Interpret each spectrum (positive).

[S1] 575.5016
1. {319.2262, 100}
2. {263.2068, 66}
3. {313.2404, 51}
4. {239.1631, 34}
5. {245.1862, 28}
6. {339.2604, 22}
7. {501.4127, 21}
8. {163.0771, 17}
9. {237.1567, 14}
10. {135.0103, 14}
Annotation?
The ion is C37H67O4+. A better scan would help confirm this. Retention 27.6 min.

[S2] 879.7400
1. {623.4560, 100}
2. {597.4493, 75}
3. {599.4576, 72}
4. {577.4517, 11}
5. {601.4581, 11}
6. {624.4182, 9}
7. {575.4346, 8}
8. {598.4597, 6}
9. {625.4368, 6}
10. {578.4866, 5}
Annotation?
The ion is C55H100NaO6+. A better scan would help confirm this. Retention 27.6 min.

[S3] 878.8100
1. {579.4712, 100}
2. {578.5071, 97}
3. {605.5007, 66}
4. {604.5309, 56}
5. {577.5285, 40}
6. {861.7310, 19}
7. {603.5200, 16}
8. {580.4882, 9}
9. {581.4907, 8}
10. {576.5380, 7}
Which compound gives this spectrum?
Tentative composition C55H106NO6+. The selected precursor is its M+2 isotope peak. Retention 28.1 min.

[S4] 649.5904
1. {649.5924, 100} [C45H77O2+ (precursor)]
2. {361.3105, 12} [C24H41O2+]
3. {333.2791, 11} [C22H37O2+]
4. {373.3106, 11} [C25H41O2+]
5. {319.2633, 10} [C21H35O2+]
6. {95.0854, 9} [C7H11+]
7. {321.2792, 8} [C21H37O2+]
8. {109.1012, 8} [C8H13+]
9. {441.3735, 8} [C30H49O2+]
10. {387.3261, 7} [C26H43O2+]
Best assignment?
A weak lead: CE 18:2, C45H76O2, [M+H]+. Retention 28.3 min.

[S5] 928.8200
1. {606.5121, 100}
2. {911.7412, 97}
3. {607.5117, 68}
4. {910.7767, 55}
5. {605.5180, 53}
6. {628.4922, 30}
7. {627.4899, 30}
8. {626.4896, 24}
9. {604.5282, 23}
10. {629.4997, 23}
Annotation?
Tentative composition C59H108NO6+. The selected precursor is its M+2 isotope peak. Retention 27.8 min.

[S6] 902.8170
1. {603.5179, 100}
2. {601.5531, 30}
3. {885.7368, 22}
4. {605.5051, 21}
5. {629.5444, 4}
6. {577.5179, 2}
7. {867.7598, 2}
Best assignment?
Tentative composition C57H108NO6+. A better scan would help confirm this. Retention 28.0 min.

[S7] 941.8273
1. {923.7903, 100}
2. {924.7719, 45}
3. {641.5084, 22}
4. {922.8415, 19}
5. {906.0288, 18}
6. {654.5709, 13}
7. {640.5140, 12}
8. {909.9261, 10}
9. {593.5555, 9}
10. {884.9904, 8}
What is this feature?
The ion is C59H109N2O6+. Another ion of the same compound would help confirm this. Retention 27.6 min.

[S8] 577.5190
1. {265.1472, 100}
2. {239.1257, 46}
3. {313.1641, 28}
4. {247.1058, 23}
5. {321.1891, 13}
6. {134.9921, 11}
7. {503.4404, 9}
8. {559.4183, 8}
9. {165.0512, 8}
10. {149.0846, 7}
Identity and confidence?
The ion is C37H69O4+. A better scan would help confirm this. Some main peaks are unassigned, so the spectrum may be mixed. Retention 28.1 min.

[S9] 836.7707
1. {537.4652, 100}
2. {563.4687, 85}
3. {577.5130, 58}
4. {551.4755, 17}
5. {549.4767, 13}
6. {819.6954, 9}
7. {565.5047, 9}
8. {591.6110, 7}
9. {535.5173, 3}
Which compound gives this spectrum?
The ion is C52H102NO6+. Some main peaks are unassigned, so the spectrum may be mixed. Retention 27.8 min.

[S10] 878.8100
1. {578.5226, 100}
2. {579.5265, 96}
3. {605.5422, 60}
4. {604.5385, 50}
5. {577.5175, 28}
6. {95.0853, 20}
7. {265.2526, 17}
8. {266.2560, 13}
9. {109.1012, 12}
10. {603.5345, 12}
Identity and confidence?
Tentative composition C55H106NO6+. The selected precursor is its M+2 isotope peak. Retention 28.1 min.

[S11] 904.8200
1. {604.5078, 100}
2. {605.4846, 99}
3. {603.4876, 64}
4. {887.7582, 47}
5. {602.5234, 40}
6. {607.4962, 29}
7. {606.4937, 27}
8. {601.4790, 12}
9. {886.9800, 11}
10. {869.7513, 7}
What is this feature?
Tentative composition C57H108NO6+. The selected precursor is its M+2 isotope peak. Retention 28.1 min.

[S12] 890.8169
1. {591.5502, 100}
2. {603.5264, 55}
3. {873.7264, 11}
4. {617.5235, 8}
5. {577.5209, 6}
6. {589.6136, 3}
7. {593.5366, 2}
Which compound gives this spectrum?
Tentative composition C56H108NO6+. Retention 28.1 min.

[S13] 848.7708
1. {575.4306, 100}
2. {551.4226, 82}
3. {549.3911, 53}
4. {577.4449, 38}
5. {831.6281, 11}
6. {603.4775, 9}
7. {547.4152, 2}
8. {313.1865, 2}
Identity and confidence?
The ion is C53H102NO6+. A better scan would help confirm this. Some main peaks are unassigned, so the spectrum may be mixed. Retention 27.8 min.

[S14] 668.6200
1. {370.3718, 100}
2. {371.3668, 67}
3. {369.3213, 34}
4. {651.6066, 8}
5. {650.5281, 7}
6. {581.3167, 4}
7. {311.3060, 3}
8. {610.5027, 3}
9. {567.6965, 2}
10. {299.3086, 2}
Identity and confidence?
Tentative composition C41H82NO5+. A better scan would help confirm this. Some main peaks are unassigned, so the spectrum may be mixed. Retention 28.3 min.

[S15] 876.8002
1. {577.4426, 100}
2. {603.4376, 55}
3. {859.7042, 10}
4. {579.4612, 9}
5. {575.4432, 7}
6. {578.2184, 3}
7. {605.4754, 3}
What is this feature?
Tentative composition C55H106NO6+. A better scan would help confirm this. Some main peaks are unassigned, so the spectrum may be mixed. Retention 28.2 min.

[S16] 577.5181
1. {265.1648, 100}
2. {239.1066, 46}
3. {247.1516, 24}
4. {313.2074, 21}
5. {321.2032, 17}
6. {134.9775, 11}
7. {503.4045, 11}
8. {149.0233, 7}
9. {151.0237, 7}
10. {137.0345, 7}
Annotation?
The ion is C37H69O4+. A better scan would help confirm this. Some main peaks are unassigned, so the spectrum may be mixed. Retention 27.9 min.

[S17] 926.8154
1. {605.4998, 100} [C37H67NO5+•]
2. {909.7068, 43}
3. {625.4906, 24}
4. {627.4692, 23}
5. {287.1902, 10}
6. {269.1651, 5}
7. {603.5174, 5}
8. {341.2762, 4}
9. {891.7042, 3}
10. {339.2396, 2}
Best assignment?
Tentative composition C59H108NO6+. Retention 27.9 min.

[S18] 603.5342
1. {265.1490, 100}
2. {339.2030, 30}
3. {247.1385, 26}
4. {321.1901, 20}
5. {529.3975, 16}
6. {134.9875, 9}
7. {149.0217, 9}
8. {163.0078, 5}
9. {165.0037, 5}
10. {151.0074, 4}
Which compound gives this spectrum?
The ion is C39H71O4+. A better scan would help confirm this. Some main peaks are unassigned, so the spectrum may be mixed. Retention 28.0 min.

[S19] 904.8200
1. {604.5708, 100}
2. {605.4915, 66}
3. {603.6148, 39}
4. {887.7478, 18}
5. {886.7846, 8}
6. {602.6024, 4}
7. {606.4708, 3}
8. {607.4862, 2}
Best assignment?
Tentative composition C57H108NO6+. The selected precursor is its M+2 isotope peak. Retention 27.9 min.

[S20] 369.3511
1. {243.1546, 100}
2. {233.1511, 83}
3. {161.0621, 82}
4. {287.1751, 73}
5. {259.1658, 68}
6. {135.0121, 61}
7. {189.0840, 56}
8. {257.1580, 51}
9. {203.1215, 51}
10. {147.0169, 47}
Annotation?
The ion is C27H45+. A better scan would help confirm this. Some main peaks are unassigned, so the spectrum may be mixed. Retention 27.8 min.

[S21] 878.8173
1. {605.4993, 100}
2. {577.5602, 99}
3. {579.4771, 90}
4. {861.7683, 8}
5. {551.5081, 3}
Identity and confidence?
Tentative composition C55H108NO6+. A better scan would help confirm this. Some main peaks are unassigned, so the spectrum may be mixed. Retention 28.4 min.

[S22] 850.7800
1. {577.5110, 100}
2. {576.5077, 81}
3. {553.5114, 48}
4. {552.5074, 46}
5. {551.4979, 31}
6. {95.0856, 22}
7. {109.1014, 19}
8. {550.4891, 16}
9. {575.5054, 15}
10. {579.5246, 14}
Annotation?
Tentative composition C53H102NO6+. The selected precursor is its M+2 isotope peak. Retention 27.6 min.

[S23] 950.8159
1. {605.5376, 100} [C38H71NO4+•]
2. {933.7850, 23}
3. {649.5182, 13} [C43H69O4+]
4. {651.5240, 11} [C42H69NO4+•]
5. {603.5841, 11}
6. {311.2462, 4}
7. {293.2877, 2}
Best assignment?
Tentative composition C61H108NO6+. Retention 27.7 min.

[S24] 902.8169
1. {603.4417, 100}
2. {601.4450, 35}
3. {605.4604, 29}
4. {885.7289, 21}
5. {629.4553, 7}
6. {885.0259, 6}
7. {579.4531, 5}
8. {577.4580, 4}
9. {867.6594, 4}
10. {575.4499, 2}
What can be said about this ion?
Tentative composition C57H108NO6+. Some main peaks are unassigned, so the spectrum may be mixed. Retention 28.2 min.

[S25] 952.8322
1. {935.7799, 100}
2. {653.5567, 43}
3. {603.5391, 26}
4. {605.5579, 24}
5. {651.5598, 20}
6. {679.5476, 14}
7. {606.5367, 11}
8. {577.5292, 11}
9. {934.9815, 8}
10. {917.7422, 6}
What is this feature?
The ion is C61H110NO6+. Retention 27.8 min.

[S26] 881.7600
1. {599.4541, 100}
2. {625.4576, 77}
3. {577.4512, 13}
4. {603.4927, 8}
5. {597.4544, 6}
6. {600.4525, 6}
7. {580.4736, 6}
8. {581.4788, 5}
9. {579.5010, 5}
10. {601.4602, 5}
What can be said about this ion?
The ion is C55H102NaO6+. A better scan would help confirm this. Some main peaks are unassigned, so the spectrum may be mixed. Retention 28.0 min.

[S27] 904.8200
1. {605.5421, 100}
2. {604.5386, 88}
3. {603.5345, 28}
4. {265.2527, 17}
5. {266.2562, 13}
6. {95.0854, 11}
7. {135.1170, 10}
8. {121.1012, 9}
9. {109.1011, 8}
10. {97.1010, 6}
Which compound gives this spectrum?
Tentative composition C57H108NO6+. The selected precursor is its M+2 isotope peak. Retention 27.9 min.

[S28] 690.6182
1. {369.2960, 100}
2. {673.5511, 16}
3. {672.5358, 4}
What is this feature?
Tentative composition C47H80NO2+. A better scan would help confirm this. Some main peaks are unassigned, so the spectrum may be mixed. Retention 27.8 min.

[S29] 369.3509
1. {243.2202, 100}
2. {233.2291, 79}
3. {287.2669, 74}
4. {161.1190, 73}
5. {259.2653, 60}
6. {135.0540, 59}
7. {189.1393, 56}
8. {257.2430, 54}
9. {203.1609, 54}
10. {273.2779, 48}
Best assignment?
Tentative composition C27H45+. A better scan would help confirm this. Some main peaks are unassigned, so the spectrum may be mixed. Retention 28.2 min.

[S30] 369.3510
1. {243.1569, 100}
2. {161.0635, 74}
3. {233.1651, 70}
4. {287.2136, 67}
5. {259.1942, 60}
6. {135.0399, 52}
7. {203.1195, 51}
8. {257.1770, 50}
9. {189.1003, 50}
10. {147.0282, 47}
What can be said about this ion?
The ion is C27H45+. A better scan would help confirm this. Some main peaks are unassigned, so the spectrum may be mixed. Retention 28.0 min.

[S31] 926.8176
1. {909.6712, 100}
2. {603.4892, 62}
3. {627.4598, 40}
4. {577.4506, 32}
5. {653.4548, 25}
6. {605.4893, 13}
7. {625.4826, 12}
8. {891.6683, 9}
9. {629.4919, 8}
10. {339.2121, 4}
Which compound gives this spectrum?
The ion is C59H108NO6+. A better scan would help confirm this. Some main peaks are unassigned, so the spectrum may be mixed. Retention 27.8 min.

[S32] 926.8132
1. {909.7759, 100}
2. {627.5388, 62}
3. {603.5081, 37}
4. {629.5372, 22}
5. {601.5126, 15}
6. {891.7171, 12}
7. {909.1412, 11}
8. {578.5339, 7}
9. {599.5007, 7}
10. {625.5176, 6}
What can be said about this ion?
The ion is C59H108NO6+. Retention 27.6 min.

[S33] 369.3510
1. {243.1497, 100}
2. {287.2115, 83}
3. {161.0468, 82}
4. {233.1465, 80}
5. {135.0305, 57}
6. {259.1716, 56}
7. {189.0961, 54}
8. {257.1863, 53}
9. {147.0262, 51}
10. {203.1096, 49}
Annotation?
The ion is C27H45+. A better scan would help confirm this. Some main peaks are unassigned, so the spectrum may be mixed. Retention 27.7 min.

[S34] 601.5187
1. {601.5196, 100} [C39H69O4+ (precursor)]
2. {95.0854, 63} [C7H11+]
3. {109.1012, 45} [C8H13+]
4. {121.1013, 33} [C9H13+]
5. {135.1170, 32} [C10H15+]
6. {123.1169, 26} [C9H15+]
7. {263.2373, 26} [C18H31O+]
8. {97.1010, 20} [C7H13+]
9. {149.1327, 19} [C11H17+]
10. {265.2529, 17} [C18H33O+]
Which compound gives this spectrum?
Tentative composition C39H69O4+. Retention 27.6 min.

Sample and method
Organism: Homo sapiens
Acquired on: LTQ Velos ETD
Preparation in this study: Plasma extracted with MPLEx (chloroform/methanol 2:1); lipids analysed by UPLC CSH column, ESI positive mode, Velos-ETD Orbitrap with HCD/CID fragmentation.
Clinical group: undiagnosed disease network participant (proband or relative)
Method: LC-MS/MS lipidomics, positive mode
Material: blood plasma
Dataset: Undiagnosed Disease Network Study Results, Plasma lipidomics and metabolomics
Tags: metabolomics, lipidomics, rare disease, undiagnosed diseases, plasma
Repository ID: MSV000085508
